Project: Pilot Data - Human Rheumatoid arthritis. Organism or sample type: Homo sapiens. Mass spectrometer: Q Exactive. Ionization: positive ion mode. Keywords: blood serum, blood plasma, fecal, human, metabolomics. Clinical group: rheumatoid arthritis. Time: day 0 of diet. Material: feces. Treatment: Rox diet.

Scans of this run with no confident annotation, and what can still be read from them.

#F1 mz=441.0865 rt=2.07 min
strong (>30%): 405.0653 [C20H13N4O4S+] 423.0761 [C20H15N4O5S+] 441.0858 [precursor]
medium (5-30%): 70.0655 [C4H8N+] 72.0811 84.0809 86.0965 157.0068 [C5H5N2O2S+] 249.0667 341.1034 [C20H13N4O2+]
Interpretation: [M+H]+ of C20H16N4O6S; best candidate, uncertain: Cc1cc(N=Nc2ccc(N=Nc3ccc(S(=O)(=O)O)cc3)cc2)cc(C(=O)O)c1O.

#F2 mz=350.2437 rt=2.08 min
strong (>30%): 70.0655 [C4H8N+] 86.0966 [C5H12N+] 173.1286 [C8H17N2O2+] 206.1178 [C12H16NO2+] 350.2445 [precursor]
medium (5-30%): 72.0811 [C4H10N+] 84.0809 [C5H10N+] 128.1070 [C7H14NO+] 129.1025 [C6H13N2O+] 201.1228 [C9H17N2O3+]
Interpretation: Ion C19H32N3O3+, likely [M+H]+ of C19H31N3O3; structure open. A better scan would help confirm this.
Structure candidates for C19H31N3O3 [M+H]+, most likely first: CCC(=O)NCCCCNCCCNC(=O)CCc1ccc(O)cc1 (in silico) 0.11; not listed 0.89

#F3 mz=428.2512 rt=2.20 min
strong (>30%): 70.0654 [C4H8N+] 72.0811 [C4H10N+] 84.0809 [C5H10N+] 86.0964 [C5H12N+] 116.0705 [C5H10NO2+] 129.1019 [C6H13N2O+] 214.1188 [C9H16N3O3+]
medium (5-30%): 84.0443 [C4H6NO+] 110.0713 [C5H8N3+] 147.1134 [C6H15N2O2+]
Interpretation: Ion C19H34N5O6+, likely [M+H]+ of C19H33N5O6; structure open. Likely class: Carboxylic acids and derivatives.

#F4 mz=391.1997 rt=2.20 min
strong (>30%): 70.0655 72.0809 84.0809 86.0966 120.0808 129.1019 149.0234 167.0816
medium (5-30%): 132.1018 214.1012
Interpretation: Fragments with one fitting formula: 167.0816 C8H11N2O2+, 132.1018 C6H14NO2+, 129.1019 C6H13N2O+, 120.0808 C8H10N+, 86.0966 C5H12N+, 84.0809 C5H10N+, 72.0809 C4H10N+, 70.0655 C4H8N+. Commonly read as 120.0808 (phenylalanine immonium), 86.0966 (leucine or isoleucine immonium), 84.0809 (lysine or pipecolate immonium), though other structures fit. Candidate ion formulas, none certain: C16H31N4O5S+ (97% of fragment height). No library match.

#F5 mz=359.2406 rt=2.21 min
strong (>30%): 72.0810 [C4H10N+] 86.0965 [C5H12N+] 359.2383 [precursor]
medium (5-30%): 70.0655 [C4H8N+] 84.0810 [C5H10N+] 129.1022 [C6H13N2O+] 143.1183 [C7H15N2O+] 157.1341 [C8H17N2O+] 175.1187 [C6H15N4O2+] 228.1339 [C10H18N3O3+]
Interpretation: Ion C15H31N6O4+, likely [M+H]+ of C15H30N6O4; structure open.

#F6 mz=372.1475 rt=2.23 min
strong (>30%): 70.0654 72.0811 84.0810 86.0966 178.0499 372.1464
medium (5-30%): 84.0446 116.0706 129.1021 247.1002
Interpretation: Candidate ion formulas, none certain: C20H23ClN3O2+ (79% of fragment height). Top candidate: [M+H]+ of C20H22ClN3O2. If C20H23ClN3O2+: fragment formulas: 247.1002 C14H16ClN2+, 129.1021 C6H13N2O+, 116.0706 C5H10NO2+, 86.0966 C5H12N+, 84.0810 C5H10N+, 84.0446 C4H6NO+, 72.0811 C4H10N+, 70.0654 C4H8N+. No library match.

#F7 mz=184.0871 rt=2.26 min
strong (>30%): 94.0526 [C5H6N2+•] 170.0837 184.0872 [precursor]
medium (5-30%): 56.9652 67.0419 114.1277 138.0549 157.0701 166.0751 171.0871
Interpretation: Ion C11H10N3+, likely [M+H]+ of C11H9N3; structure open.

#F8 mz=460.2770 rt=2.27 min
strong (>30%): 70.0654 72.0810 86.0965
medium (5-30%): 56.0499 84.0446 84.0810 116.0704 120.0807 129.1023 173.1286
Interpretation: Fragments with one fitting formula: 173.1286 C8H17N2O2+, 129.1023 C6H13N2O+, 120.0807 C8H10N+, 116.0704 C5H10NO2+, 86.0965 C5H12N+, 84.0810 C5H10N+, 84.0446 C4H6NO+, 72.0810 C4H10N+, 70.0654 C4H8N+, 56.0499 C3H6N+. Commonly read as 86.0965 (leucine or isoleucine immonium), 84.0810 (lysine or pipecolate immonium), 70.0654 (proline immonium), though other structures fit. Candidate ion formulas, none certain: C20H38N5O7+ (97% of fragment height). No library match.
